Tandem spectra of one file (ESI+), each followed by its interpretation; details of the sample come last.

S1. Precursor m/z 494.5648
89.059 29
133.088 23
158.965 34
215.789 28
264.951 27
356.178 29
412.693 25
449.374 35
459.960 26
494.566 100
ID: Ion formula probably C34H72N+. A better scan would help confirm this. Much of the strong signal is not assigned to this ion. Retention 529 s.

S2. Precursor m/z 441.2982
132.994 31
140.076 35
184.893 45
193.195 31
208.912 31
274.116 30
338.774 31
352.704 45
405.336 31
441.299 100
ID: Ion formula C26H42NaO4+; adduct and structure open. Another ion of the same compound would help confirm this. Much of the strong signal is not assigned to this ion. Retention 549 s.

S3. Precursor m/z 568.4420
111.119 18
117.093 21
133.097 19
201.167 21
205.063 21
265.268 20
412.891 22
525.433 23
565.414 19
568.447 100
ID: Mass differences fit HNCO to 525.433. Retention 481 s.

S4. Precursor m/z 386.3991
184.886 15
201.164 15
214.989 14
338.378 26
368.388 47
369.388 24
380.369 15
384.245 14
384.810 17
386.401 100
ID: Ion formula probably C24H52NO2+. Retention 466 s.

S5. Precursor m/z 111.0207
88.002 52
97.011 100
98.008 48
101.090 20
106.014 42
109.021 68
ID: Ion formula probably C2H8O3P+. A better scan would help confirm this. Much of the strong signal is not assigned to this ion. Retention 528 s.

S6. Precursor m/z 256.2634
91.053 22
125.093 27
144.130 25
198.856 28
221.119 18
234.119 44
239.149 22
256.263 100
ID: Ion formula probably C16H34NO+. A better scan would help confirm this. Much of the strong signal is not assigned to this ion. Retention 440 s.

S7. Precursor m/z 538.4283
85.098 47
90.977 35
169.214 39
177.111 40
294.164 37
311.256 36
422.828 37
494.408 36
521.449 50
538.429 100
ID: Not annotated. Retention 503 s.

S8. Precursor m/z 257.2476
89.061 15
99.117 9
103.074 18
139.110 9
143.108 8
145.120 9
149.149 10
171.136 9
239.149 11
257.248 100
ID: Likely formula C16H32O2 ([M+H]+, ion C16H33O2+). Retention 474 s.

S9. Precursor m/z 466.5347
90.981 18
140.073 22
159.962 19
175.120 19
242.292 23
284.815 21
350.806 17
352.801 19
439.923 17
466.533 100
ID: Ion formula probably C32H68N+. A better scan would help confirm this. Much of the strong signal is not assigned to this ion. Retention 545 s.

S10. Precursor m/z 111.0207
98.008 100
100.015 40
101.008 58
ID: Ion formula probably C2H8O3P+. A better scan would help confirm this. Much of the strong signal is not assigned to this ion. Retention 493 s.

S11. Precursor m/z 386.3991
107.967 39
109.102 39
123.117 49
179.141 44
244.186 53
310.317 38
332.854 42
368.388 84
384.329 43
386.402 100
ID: Ion formula probably C24H52NO2+. Much of the strong signal is not assigned to this ion. Retention 469 s.

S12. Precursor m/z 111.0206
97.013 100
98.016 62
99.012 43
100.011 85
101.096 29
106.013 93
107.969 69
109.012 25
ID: Ion formula probably C2H8O3P+. A better scan would help confirm this. Much of the strong signal is not assigned to this ion. Retention 491 s.

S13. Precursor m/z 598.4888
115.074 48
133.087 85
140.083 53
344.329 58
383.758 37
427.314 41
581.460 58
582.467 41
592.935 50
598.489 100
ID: Ion formula probably C31H68NO9+. A better scan would help confirm this. Retention 472 s.

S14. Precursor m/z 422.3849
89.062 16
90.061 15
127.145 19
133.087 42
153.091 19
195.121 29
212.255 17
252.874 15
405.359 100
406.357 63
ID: Ion formula probably C23H52NO5+. Retention 479 s.

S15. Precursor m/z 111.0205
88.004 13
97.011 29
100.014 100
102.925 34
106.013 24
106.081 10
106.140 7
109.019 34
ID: Ion formula probably C2H8O3P+. A better scan would help confirm this. Much of the strong signal is not assigned to this ion. Retention 525 s.

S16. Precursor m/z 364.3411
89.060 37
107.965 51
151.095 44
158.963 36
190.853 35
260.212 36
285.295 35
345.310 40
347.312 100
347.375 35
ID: Ion formula probably C20H46NO4+. A better scan would help confirm this. Much of the strong signal is not assigned to this ion. Retention 461 s.

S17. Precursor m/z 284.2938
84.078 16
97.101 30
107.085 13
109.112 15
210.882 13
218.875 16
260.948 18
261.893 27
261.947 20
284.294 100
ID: Ion formula probably C18H38NO+. Much of the strong signal is not assigned to this ion. Retention 524 s.

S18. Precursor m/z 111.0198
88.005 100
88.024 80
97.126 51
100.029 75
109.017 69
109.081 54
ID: Ion formula probably C2H8O3P+. A better scan would help confirm this. Much of the strong signal is not assigned to this ion. Retention 461 s.

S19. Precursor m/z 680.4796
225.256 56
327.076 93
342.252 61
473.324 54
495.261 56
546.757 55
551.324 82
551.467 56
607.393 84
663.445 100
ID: Ion formula probably C42H67NO4P+. A better scan would help confirm this. Much of the strong signal is not assigned to this ion. Retention 542 s.

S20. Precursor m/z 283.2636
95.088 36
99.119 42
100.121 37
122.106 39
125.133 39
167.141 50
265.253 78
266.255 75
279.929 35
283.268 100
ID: Mass differences fit H2O to 265.253. Fragments with one fitting formula: 125.133 C9H17+. Retention 480 s.

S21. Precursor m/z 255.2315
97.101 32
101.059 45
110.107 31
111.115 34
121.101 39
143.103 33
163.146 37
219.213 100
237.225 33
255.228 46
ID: Ion formula C16H31O2+; adduct and structure open. Much of the strong signal is not assigned to this ion. Retention 445 s.

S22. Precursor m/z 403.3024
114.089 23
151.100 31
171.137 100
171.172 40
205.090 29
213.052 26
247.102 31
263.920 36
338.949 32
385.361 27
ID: Ion formula probably C22H43O6+. A better scan would help confirm this. Much of the strong signal is not assigned to this ion. Retention 461 s.

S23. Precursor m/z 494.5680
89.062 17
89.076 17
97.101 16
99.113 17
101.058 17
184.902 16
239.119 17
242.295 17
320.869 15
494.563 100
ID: Ion formula probably C34H72N+. A better scan would help confirm this. Much of the strong signal is not assigned to this ion. Retention 541 s.

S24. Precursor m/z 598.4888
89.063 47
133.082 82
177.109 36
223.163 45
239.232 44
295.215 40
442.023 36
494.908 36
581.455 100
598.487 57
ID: Ion formula probably C31H68NO9+. A better scan would help confirm this. Much of the strong signal is not assigned to this ion. Retention 475 s.

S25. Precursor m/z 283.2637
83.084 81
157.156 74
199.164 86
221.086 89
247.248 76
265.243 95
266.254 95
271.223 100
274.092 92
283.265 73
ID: Ion formula C18H35O2+; adduct and structure open. A better scan would help confirm this. Much of the strong signal is not assigned to this ion. Retention 479 s.

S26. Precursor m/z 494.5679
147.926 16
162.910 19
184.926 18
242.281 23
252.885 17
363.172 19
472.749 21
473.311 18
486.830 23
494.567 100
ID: Ion formula probably C34H72N+. A better scan would help confirm this. Much of the strong signal is not assigned to this ion. Retention 548 s.

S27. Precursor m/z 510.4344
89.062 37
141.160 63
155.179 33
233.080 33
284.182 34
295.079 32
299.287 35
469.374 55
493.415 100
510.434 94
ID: Ion formula C27H60NO7+; adduct and structure open. A better scan would help confirm this. Much of the strong signal is not assigned to this ion. Retention 475 s.

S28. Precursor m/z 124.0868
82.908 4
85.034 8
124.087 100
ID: Ion formula C6H10N3+; adduct and structure open. A better scan would help confirm this. Retention 537 s.

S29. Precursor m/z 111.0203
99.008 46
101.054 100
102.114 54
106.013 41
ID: Ion formula probably C2H8O3P+. Much of the strong signal is not assigned to this ion. Retention 458 s.

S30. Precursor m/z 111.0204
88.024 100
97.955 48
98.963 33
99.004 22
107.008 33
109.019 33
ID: Ion formula probably C2H8O3P+. Much of the strong signal is not assigned to this ion. Retention 490 s.

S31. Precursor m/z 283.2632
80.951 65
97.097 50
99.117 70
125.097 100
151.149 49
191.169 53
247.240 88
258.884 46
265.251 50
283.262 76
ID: Ion formula C18H35O2+; adduct and structure open. Retention 483 s.

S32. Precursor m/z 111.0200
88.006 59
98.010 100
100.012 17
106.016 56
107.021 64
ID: Ion formula probably C2H8O3P+. A better scan would help confirm this. Much of the strong signal is not assigned to this ion. Retention 486 s.

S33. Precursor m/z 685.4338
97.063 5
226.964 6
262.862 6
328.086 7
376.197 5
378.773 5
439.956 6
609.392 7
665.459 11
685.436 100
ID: Ion formula probably C42H63NaO4P+. Another ion of the same compound would help confirm this. Retention 551 s.

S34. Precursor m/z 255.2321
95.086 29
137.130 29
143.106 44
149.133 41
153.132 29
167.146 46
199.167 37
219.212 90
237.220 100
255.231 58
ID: Ion formula C16H31O2+; adduct and structure open. Retention 448 s.

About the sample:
Species: Homo sapiens
MS platform: maXis
Sample metadata: treatment: personal products before study; material: skin swab, Armpit; time: week 0.5; clinical group: healthy; method: C18 positive ESI, maXis Q-TOF
Dataset: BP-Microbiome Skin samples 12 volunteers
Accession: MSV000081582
